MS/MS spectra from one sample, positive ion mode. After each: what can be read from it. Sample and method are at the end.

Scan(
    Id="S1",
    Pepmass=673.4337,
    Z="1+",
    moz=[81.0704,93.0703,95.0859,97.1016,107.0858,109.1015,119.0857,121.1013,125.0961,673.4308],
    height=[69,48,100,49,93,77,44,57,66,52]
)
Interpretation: By mass alone: 119.0857 C9H11+, 109.1015 C8H13+, 107.0858 C8H11+, 97.1016 C7H13+, 95.0859 C7H11+, 93.0703 C7H9+, 81.0704 C6H9+. Formula candidates: C36H65O9S+ (score 0.12, explains 96%). Eluted at 5.4 min.

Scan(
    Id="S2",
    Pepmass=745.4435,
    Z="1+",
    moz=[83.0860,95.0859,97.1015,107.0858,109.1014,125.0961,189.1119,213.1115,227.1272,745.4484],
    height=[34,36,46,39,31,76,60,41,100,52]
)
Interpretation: By mass alone: 109.1014 C8H13+, 107.0858 C8H11+, 97.1015 C7H13+, 95.0859 C7H11+, 83.0860 C6H11+. Eluted at 5.1 min.

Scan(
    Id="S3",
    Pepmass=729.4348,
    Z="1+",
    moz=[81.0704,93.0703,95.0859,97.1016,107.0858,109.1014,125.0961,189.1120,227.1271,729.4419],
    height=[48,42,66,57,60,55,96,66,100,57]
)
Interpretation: By mass alone: 109.1014 C8H13+, 107.0858 C8H11+, 97.1016 C7H13+, 95.0859 C7H11+, 93.0703 C7H9+, 81.0704 C6H9+. Formula candidates: C45H61O8+ (score 0.46, explains 100%). Eluted at 5.2 min.

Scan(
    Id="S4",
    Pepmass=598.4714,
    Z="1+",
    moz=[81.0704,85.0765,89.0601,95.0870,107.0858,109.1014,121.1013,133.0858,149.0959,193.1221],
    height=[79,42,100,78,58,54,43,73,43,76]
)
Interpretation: By mass alone: 109.1014 C8H13+, 107.0858 C8H11+, 89.0601 C4H9O2+, 85.0765 C4H9N2+, 81.0704 C6H9+. Often a marker: 89.0601 (polyethylene glycol unit); isomers are possible. Eluted at 5.8 min.

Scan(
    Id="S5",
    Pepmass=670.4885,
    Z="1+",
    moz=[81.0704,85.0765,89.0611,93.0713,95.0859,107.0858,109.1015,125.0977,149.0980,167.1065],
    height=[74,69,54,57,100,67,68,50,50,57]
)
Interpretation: By mass alone: 109.1015 C8H13+, 107.0858 C8H11+, 95.0859 C7H11+, 85.0765 C4H9N2+, 81.0704 C6H9+. Eluted at 5.8 min.

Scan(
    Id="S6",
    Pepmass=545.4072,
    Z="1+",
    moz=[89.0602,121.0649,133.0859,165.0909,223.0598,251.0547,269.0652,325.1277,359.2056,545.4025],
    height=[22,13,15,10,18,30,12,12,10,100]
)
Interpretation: By mass alone: 121.0649 C8H9O+, 89.0602 C4H9O2+. Often a marker: 89.0602 (polyethylene glycol unit); isomers are possible. Eluted at 5.7 min.

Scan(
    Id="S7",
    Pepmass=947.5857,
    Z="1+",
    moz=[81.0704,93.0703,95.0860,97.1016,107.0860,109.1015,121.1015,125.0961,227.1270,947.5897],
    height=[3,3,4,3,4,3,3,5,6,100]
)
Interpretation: By mass alone: 109.1015 C8H13+, 107.0860 C8H11+, 97.1016 C7H13+, 95.0860 C7H11+, 93.0703 C7H9+, 81.0704 C6H9+. Eluted at 5.4 min.

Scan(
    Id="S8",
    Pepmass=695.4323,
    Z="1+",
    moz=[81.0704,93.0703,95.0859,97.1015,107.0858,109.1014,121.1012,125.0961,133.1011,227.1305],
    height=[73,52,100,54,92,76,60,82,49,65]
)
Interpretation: By mass alone: 109.1014 C8H13+, 107.0858 C8H11+, 97.1015 C7H13+, 95.0859 C7H11+, 93.0703 C7H9+, 81.0704 C6H9+. Eluted at 5.4 min.

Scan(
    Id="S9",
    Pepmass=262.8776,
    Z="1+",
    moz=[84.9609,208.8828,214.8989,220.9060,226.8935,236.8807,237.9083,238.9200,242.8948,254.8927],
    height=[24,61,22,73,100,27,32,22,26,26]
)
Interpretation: Likely inorganic or metal-containing ion. Confidence 0.80. Eluted at 7.9 min.

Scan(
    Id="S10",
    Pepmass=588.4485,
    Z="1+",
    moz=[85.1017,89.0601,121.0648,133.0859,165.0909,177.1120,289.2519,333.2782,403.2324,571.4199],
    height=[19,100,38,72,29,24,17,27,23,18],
    ann=["C6H13+","","C8H9O+","","C10H13O2+","","C20H33O+","","C20H35O8+","C32H59O8+ (loss of NH3)"]
)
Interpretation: Ion formula probably C32H62NO8+. Confidence 0.68. Eluted at 5.7 min.
Structure candidates for C32H58O8 [M+NH4]+, most likely first: CCCCCCCCCCCCc1ccc(OCCOCCOCCOCCOCCOCCOCCO)cc1: 0.40 | not listed: 0.60

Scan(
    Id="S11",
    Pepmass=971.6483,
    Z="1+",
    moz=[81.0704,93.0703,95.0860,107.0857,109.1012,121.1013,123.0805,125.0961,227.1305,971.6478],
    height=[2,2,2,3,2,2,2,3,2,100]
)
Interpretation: By mass alone: 109.1012 C8H13+, 107.0857 C8H11+, 95.0860 C7H11+, 93.0703 C7H9+, 81.0704 C6H9+. Eluted at 5.4 min.

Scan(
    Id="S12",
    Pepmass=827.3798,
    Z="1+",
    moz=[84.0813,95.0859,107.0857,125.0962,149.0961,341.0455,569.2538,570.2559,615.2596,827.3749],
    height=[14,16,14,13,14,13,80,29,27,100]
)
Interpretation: By mass alone: 107.0857 C8H11+, 95.0859 C7H11+, 84.0813 C5H10N+. Often a marker: 84.0813 (lysine or pipecolate immonium); isomers are possible. Eluted at 5.8 min.

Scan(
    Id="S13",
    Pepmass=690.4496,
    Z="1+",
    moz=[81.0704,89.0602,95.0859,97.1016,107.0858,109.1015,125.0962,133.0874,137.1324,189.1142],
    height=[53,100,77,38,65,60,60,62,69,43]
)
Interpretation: By mass alone: 137.1324 C10H17+, 109.1015 C8H13+, 107.0858 C8H11+, 97.1016 C7H13+, 95.0859 C7H11+, 89.0602 C4H9O2+, 81.0704 C6H9+. Often a marker: 89.0602 (polyethylene glycol unit); isomers are possible. Eluted at 5.4 min.

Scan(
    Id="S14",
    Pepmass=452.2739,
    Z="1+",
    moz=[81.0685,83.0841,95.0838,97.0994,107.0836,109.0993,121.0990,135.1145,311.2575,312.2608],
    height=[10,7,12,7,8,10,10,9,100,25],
    ann=["","","","","","","","","C19H35O3+",""]
)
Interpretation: Ion formula probably C21H43NO7P+. A better scan would help confirm this. Confidence 0.72. Eluted at 4.9 min.

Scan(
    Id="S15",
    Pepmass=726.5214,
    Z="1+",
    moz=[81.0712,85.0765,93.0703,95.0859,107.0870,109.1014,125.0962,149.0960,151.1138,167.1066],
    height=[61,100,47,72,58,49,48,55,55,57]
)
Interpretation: By mass alone: 109.1014 C8H13+, 95.0859 C7H11+, 93.0703 C7H9+, 85.0765 C4H9N2+. Eluted at 5.9 min.

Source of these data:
Listed for the study as a whole: Homo sapiens, environmental samples
Acquired on: Orbitrap (Q-Exactive)
Study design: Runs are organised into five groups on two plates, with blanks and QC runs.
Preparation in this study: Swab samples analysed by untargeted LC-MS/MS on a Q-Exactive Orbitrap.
Material: swab
